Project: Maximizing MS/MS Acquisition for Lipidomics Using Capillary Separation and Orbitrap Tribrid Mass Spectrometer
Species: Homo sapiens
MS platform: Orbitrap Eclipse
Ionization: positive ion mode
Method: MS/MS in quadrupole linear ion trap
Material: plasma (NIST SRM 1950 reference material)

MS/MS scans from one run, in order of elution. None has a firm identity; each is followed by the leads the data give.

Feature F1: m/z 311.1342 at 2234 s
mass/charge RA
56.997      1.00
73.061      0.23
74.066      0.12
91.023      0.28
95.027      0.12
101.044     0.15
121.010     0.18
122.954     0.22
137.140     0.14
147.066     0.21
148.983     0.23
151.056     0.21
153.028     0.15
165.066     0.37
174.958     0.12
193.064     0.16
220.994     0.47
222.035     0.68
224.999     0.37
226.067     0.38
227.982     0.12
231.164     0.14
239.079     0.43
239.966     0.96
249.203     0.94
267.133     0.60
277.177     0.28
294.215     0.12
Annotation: Reads as siloxane background ion. A better scan would help confirm this.

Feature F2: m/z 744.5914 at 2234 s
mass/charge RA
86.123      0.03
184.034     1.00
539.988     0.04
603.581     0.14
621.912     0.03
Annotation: Tentative composition C42H83NO7P+. Another ion of the same compound would help confirm this. Some main peaks are unassigned, so the spectrum may be mixed.

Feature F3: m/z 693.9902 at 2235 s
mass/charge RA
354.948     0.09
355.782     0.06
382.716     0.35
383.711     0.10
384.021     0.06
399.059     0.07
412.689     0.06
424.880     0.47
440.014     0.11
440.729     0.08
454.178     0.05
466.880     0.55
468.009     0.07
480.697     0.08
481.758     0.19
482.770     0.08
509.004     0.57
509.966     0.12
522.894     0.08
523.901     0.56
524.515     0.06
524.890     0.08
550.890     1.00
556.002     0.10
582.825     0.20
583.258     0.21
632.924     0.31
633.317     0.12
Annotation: Reads as inorganic or metal-containing ion.
